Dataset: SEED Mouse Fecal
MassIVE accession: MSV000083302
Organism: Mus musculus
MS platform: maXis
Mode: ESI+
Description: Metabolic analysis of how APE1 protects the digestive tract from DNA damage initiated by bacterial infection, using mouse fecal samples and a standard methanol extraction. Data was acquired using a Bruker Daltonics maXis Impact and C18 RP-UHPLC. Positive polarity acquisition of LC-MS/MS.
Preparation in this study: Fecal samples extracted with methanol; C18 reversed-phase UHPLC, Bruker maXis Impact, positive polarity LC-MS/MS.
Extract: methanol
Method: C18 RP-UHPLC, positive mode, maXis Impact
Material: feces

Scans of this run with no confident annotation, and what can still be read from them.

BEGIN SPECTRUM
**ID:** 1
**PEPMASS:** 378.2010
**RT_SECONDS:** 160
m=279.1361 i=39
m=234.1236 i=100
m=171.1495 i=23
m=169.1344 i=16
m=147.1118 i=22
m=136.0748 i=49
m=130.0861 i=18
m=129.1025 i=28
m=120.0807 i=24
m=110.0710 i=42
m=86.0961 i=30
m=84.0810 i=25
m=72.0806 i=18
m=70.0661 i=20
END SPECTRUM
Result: Small ions: 171.1495 C9H19N2O+, 130.0861 C6H12NO2+, 129.1025 C6H13N2O+, 120.0807 C8H10N+, 110.0710 C5H8N3+, 86.0961 C5H12N+, 84.0810 C5H10N+, 72.0806 C4H10N+. Formula: undetermined. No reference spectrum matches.

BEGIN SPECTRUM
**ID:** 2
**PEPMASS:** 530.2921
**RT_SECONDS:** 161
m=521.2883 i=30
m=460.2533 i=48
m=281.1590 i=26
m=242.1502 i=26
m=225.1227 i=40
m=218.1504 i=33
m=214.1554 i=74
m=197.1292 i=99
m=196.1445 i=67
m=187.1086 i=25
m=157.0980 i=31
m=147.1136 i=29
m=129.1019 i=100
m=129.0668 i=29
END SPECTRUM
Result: Formula: undetermined. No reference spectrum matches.

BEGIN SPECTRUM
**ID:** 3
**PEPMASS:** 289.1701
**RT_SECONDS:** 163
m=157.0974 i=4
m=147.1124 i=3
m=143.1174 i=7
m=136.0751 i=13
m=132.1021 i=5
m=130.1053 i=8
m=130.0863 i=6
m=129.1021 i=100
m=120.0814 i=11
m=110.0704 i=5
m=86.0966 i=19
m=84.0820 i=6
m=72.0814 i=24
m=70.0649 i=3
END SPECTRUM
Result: Small ions: 130.0863 C6H12NO2+, 129.1021 C6H13N2O+, 86.0966 C5H12N+, 72.0814 C4H10N+. Formula: undetermined. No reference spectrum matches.

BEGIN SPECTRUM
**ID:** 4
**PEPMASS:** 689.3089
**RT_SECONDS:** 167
m=689.3066 i=77 C27H45N8O13+ (precursor)
m=501.1922 i=68 C19H29N6O10+
m=430.1562 i=100
m=412.1455 i=53
m=402.1610 i=37
m=385.1353 i=68
m=384.1486 i=37
m=359.1190 i=87
m=341.1088 i=35
m=313.1139 i=33
m=302.0979 i=31 C11H16N3O7+
m=288.0826 i=46
m=258.1079 i=39 C10H16N3O5+
m=244.0931 i=42
END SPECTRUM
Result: Tentative composition C27H45N8O13+. Confidence 0.69.

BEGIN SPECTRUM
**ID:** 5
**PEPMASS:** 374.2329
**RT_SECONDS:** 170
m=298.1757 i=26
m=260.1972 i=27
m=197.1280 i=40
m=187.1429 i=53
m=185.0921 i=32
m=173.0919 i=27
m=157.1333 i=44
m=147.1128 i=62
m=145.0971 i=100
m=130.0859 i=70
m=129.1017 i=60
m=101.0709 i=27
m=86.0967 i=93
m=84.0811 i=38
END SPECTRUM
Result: Small ions: 173.0919 C7H13N2O3+, 157.1333 C8H17N2O+, 147.1128 C6H15N2O2+, 145.0971 C6H13N2O2+, 101.0709 C4H9N2O+, 86.0967 C5H12N+, 84.0811 C5H10N+. Formula: undetermined. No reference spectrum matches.

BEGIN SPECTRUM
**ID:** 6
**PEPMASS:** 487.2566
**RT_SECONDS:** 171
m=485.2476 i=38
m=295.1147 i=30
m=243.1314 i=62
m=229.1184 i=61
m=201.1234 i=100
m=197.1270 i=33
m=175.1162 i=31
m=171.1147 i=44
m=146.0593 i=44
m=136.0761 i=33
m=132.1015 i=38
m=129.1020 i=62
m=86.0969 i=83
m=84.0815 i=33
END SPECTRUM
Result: Small ions: 136.0761 C8H10NO+, 129.1020 C6H13N2O+, 86.0969 C5H12N+. Formula: undetermined. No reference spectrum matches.

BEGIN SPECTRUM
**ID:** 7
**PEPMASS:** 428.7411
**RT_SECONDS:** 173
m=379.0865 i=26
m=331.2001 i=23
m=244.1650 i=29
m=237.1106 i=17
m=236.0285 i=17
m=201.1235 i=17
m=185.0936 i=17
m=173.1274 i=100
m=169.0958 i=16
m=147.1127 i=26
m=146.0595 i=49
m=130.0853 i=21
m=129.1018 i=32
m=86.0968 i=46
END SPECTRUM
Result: Small ions: 147.1127 C6H15N2O2+, 86.0968 C5H12N+. Formula: undetermined. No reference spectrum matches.

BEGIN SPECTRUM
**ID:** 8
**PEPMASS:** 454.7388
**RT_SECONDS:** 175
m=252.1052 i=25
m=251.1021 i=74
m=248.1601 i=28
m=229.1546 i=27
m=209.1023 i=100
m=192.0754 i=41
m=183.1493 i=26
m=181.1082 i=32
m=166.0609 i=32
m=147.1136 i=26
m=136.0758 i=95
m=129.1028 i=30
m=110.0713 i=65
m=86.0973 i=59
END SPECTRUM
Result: Small ions: 136.0758 C8H10NO+, 129.1028 C6H13N2O+, 110.0713 C5H8N3+. Formula: undetermined. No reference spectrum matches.

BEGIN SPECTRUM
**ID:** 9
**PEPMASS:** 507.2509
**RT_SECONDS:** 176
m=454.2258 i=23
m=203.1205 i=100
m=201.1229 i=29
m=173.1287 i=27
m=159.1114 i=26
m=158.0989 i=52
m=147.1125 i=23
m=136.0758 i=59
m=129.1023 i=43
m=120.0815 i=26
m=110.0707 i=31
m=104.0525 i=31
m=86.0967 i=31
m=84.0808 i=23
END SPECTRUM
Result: Small ions: 173.1287 C8H17N2O2+, 147.1125 C6H15N2O2+, 136.0758 C8H10NO+, 129.1023 C6H13N2O+, 110.0707 C5H8N3+, 86.0967 C5H12N+, 84.0808 C5H10N+. Formula: undetermined. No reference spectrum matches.

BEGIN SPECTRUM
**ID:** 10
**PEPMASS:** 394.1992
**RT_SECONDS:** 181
m=280.1336 i=17
m=279.1322 i=100
m=276.1341 i=17 C14H18N3O3+
m=216.0881 i=15
m=185.1640 i=17 C10H21N2O+
m=183.1488 i=17 C10H19N2O+
m=183.1112 i=14
m=182.0803 i=14 C9H12NO3+
m=166.0852 i=26 C9H12NO2+
m=136.0764 i=27 C8H10NO+
m=120.0802 i=31 C8H10N+
m=110.0708 i=19 C5H8N3+
m=86.0966 i=38 C5H12N+
m=70.0655 i=37 C4H8N+
END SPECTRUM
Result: Tentative composition C19H28N3O6+. Confidence 0.54.

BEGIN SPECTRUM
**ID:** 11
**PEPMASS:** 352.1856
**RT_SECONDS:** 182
m=293.1285 i=24
m=281.1264 i=47 C14H19NO5+•
m=275.1178 i=27
m=249.1013 i=26 C16H13N2O+
m=225.0863 i=42 C10H13N2O4+
m=166.0857 i=51 C9H12NO2+
m=163.0862 i=53 C9H11N2O+
m=159.1121 i=83 C7H15N2O2+
m=152.0704 i=98 C8H10NO2+
m=150.0549 i=100 C8H8NO2+
m=136.0752 i=77 C8H10NO+
m=134.0595 i=27 C8H8NO+
m=130.0647 i=70 C9H8N+
m=120.0805 i=63 C8H10N+
END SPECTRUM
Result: Tentatively Ser-Val-Phe, CC(C)C(NC(=O)C(N)CO)C(=O)NC(Cc1ccccc1)C(=O)O or a related isomer (C17H25N3O5, [M+H]+). Confidence 0.51.
Chance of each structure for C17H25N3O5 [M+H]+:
Val-Ser-Phe, CC(C)C(N)C(=O)NC(CO)C(=O)NC(Cc1ccccc1)C(=O)O (0.15)
Ser-Val-Phe, CC(C)C(NC(=O)C(N)CO)C(=O)NC(Cc1ccccc1)C(=O)O (0.06)
none of these (0.79)

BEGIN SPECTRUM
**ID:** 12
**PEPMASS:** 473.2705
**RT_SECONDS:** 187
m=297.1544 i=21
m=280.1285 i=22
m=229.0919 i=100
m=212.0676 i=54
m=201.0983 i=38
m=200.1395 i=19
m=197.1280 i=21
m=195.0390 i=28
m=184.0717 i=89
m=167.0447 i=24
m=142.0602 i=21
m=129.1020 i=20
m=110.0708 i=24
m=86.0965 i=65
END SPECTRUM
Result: Small ions: 129.1020 C6H13N2O+, 110.0708 C5H8N3+, 86.0965 C5H12N+. Formula: undetermined. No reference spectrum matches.

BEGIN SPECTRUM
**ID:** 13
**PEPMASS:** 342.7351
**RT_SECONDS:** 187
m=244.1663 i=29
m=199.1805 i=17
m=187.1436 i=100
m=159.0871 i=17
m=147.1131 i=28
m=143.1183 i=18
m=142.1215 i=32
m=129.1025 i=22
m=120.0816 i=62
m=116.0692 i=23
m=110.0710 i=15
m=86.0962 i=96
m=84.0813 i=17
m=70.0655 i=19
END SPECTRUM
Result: Small ions: 129.1025 C6H13N2O+, 110.0710 C5H8N3+, 86.0962 C5H12N+, 84.0813 C5H10N+, 70.0655 C4H8N+. Formula: undetermined. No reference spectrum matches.

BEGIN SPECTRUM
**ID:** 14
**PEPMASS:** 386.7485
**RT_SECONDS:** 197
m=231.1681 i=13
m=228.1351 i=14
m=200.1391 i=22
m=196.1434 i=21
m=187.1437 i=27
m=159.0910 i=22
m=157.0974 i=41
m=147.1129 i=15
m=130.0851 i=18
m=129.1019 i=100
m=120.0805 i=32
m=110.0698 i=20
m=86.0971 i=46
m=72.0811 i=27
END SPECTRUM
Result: Small ions: 159.0910 C10H11N2+, 157.0974 C7H13N2O2+, 147.1129 C6H15N2O2+, 120.0805 C8H10N+, 86.0971 C5H12N+, 72.0811 C4H10N+. Formula: undetermined. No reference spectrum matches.

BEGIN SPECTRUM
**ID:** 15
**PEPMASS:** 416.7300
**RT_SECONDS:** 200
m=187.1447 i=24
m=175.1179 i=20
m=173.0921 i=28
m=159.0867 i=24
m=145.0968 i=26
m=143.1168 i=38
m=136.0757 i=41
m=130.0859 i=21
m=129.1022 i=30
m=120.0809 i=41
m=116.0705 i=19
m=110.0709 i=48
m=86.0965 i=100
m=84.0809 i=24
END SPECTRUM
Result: Small ions: 173.0921 C7H13N2O3+, 145.0968 C6H13N2O2+, 136.0757 C8H10NO+, 129.1022 C6H13N2O+, 120.0809 C8H10N+, 116.0705 C5H10NO2+, 110.0709 C5H8N3+, 86.0965 C5H12N+, 84.0809 C5H10N+. Formula: undetermined. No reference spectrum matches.

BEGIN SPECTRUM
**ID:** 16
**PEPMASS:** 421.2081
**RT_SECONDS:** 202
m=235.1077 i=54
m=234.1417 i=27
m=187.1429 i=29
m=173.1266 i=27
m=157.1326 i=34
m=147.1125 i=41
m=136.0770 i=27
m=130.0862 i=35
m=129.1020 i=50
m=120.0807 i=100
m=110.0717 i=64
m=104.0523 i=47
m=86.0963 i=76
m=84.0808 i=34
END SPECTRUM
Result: Small ions: 147.1125 C6H15N2O2+, 130.0862 C6H12NO2+, 129.1020 C6H13N2O+, 120.0807 C8H10N+, 86.0963 C5H12N+, 84.0808 C5H10N+. Formula: undetermined. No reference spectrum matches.

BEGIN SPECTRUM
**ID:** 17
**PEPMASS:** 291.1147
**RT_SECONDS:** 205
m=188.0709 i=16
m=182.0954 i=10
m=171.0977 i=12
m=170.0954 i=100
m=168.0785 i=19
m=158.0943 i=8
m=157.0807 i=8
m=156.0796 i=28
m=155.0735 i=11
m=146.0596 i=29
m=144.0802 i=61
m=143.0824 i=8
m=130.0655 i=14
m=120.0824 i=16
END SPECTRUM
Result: Small ions: 144.0802 C10H10N+, 130.0655 C9H8N+. Formula: undetermined. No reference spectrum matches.

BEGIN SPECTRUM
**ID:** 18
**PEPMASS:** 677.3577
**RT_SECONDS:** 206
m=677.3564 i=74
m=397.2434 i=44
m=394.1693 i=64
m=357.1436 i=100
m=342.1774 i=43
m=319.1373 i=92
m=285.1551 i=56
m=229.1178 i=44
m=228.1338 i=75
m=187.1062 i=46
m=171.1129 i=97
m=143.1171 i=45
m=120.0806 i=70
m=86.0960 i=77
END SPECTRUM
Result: Small ions: 171.1129 C8H15N2O2+, 120.0806 C8H10N+, 86.0960 C5H12N+. Formula: undetermined. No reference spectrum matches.

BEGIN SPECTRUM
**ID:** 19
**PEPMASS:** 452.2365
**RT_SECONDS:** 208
m=259.1636 i=21
m=241.1538 i=5 C12H21N2O3+
m=229.1525 i=6
m=213.1592 i=8 C11H21N2O2+
m=206.1157 i=4
m=173.0912 i=5 C7H13N2O3+
m=166.0851 i=7
m=156.0663 i=8 C7H10NO3+
m=147.0838 i=7
m=146.0806 i=100 C6H12NO3+
m=120.0805 i=16 C8H10N+
m=110.0699 i=5
m=100.0751 i=35 C5H10NO+
m=86.0969 i=17 C5H12N+
END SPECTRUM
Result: Ion C22H34N3O7+, likely [M+H]+ of C22H33N3O7; structure open. Class: Carboxylic acids and derivatives. Confidence 0.87.

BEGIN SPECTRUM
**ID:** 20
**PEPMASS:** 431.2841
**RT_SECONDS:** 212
m=348.1233 i=30
m=302.1510 i=19
m=291.0639 i=20
m=245.1850 i=15 C12H25N2O3+
m=201.1219 i=21
m=187.1069 i=33 C8H15N2O3+
m=173.1293 i=38 C8H17N2O2+
m=159.1125 i=100 C7H15N2O2+
m=147.1142 i=14
m=136.0756 i=21 C8H10NO+
m=129.1026 i=28 C6H13N2O+
m=120.0802 i=41 C8H10N+
m=110.0706 i=19 C5H8N3+
m=86.0969 i=96 C5H12N+
END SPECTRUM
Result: Tentative composition C20H39N4O6+. This scan alone may not settle the call. Confidence 0.70.

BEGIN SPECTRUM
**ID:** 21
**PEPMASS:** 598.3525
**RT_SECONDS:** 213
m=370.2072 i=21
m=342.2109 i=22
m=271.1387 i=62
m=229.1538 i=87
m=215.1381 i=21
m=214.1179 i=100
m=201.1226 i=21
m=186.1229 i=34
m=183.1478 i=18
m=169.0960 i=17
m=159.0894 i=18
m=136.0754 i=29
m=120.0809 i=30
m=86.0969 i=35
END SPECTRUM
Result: Small ions: 136.0754 C8H10NO+, 120.0809 C8H10N+, 86.0969 C5H12N+. Formula: undetermined. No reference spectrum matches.

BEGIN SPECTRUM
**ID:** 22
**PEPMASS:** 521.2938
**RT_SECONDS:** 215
m=406.2301 i=12
m=263.1378 i=45 C14H19N2O3+
m=259.1643 i=38 C12H23N2O4+
m=239.1371 i=15
m=232.1732 i=13
m=231.1692 i=100 C11H23N2O3+
m=229.1524 i=12
m=211.1435 i=29 C11H19N2O2+
m=136.0754 i=13 C8H10NO+
m=120.0802 i=37 C8H10N+
m=118.0861 i=79 C5H12NO2+
m=116.0702 i=32 C5H10NO2+
m=100.0756 i=12 C5H10NO+
m=86.0962 i=17 C5H12N+
END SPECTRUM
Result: Tentative composition C26H41N4O7+. Confidence 0.51.

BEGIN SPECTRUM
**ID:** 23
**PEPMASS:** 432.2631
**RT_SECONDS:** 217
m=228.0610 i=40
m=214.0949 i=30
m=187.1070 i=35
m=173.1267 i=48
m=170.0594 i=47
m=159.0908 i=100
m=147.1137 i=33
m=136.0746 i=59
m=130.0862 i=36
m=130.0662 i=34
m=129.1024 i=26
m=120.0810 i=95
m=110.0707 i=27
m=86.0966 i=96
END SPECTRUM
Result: Small ions: 130.0862 C6H12NO2+, 129.1024 C6H13N2O+, 120.0810 C8H10N+, 110.0707 C5H8N3+, 86.0966 C5H12N+. Formula: undetermined. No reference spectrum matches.

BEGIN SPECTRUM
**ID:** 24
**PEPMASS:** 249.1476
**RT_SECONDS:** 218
m=249.1459 i=31 C15H21O3+ (precursor)
m=231.1385 i=10 C15H19O2+ (loss of H2O)
m=213.1260 i=10
m=178.0946 i=10
m=177.0902 i=100 C11H13O2+ (loss of C4H8O)
m=159.0802 i=35 C11H11O+ (loss of C4H10O2)
m=131.0847 i=35 C10H11+
m=129.0706 i=12 C10H9+
m=119.0854 i=11 C9H11+
m=117.0687 i=12
m=116.0607 i=10
m=107.0837 i=14
m=105.0704 i=17 C8H9+
m=91.0538 i=27 C7H7+
END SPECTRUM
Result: Ion C15H21O3+, likely [M+H]+ of C15H20O3; structure open. Confidence 0.82.

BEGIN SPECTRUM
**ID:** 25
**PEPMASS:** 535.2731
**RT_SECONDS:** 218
m=273.1442 i=40 C12H21N2O5+
m=264.1404 i=11
m=263.1377 i=71 C14H19N2O3+
m=253.1529 i=21
m=246.1507 i=15
m=245.1483 i=100
m=243.1679 i=16
m=225.1589 i=36 C12H21N2O2+
m=132.0648 i=47 C5H10NO3+
m=130.0851 i=15
m=120.0805 i=46 C8H10N+
m=116.0697 i=54 C5H10NO2+
m=112.0753 i=9 C6H10NO+
m=86.0965 i=17 C5H12N+
END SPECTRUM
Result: Ion C26H39N4O8+, likely [M+H]+ of C26H38N4O8; structure open. Class: Polypeptides. Confidence 0.92.

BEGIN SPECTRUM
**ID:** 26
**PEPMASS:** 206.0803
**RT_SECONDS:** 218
m=147.0630 i=7
m=146.0594 i=100 C9H8NO+ (loss of C2H4O2)
m=133.0449 i=3
m=132.0434 i=18 C8H6NO+ (loss of C3H6O2)
m=131.0496 i=2
m=129.0514 i=7
m=128.0487 i=50 C9H6N+ (loss of C2H6O3)
m=91.0527 i=4
END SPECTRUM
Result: [M+H]+ of C11H11NO3; best candidate, uncertain: Methyl oxindole-3-acetate, COC(=O)CC1C(=O)Nc2ccccc21. Class: Indoles and derivatives. Confidence 0.69.
Chance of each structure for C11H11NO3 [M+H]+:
Methyl oxindole-3-acetate, COC(=O)CC1C(=O)Nc2ccccc21 (0.69)
2-(4-oxo-2,3-dihydro-1H-quinolin-2-yl)acetic acid, O=C(O)CC1CC(=O)c2ccccc2N1 (0.04)
none of these (0.27)

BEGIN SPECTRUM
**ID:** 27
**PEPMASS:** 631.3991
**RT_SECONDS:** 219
m=515.2594 i=45 C22H37N5O9+•
m=482.2943 i=39
m=401.2320 i=33
m=383.2281 i=82
m=340.1975 i=63
m=270.1440 i=66 C12H20N3O4+
m=263.1353 i=34 C9H19N4O5+
m=231.1705 i=47 C11H23N2O3+
m=213.1597 i=100 C11H21N2O2+
m=189.0852 i=35
m=187.1069 i=42 C8H15N2O3+
m=185.1641 i=98 C10H21N2O+
m=171.0755 i=41 C7H11N2O3+
m=86.0966 i=33 C5H12N+
END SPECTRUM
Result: Tentatively CC(C)CC(N)C(=O)NC(C(=O)NC(C(=O)NC(C(=O)NC(CO)C(=O)NC(CC(C)C)C(=O)O)C(C)C)C(C)O)C(C)C or a related isomer (C29H54N6O9, [M+H]+). Confidence 0.50.

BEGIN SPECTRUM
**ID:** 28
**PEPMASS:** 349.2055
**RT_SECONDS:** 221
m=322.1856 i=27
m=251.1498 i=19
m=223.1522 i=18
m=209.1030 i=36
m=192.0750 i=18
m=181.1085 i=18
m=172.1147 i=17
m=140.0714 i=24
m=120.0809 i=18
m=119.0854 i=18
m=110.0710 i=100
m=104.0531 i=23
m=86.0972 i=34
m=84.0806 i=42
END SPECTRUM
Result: Small ions: 120.0809 C8H10N+, 119.0854 C9H11+, 110.0710 C5H8N3+, 84.0806 C5H10N+. Formula: undetermined. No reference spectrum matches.

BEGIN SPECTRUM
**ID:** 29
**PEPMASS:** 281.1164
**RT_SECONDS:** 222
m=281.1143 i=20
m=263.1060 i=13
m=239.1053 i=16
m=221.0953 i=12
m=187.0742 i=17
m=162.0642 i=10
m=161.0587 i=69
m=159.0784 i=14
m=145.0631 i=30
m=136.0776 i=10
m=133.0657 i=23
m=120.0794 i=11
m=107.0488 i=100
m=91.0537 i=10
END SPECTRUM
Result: Neutral losses: H2O to 263.1060, C2H2O to 239.1053, C2H4O2 to 221.0953. Small ions: 91.0537 C7H7+. Formula: undetermined. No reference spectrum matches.
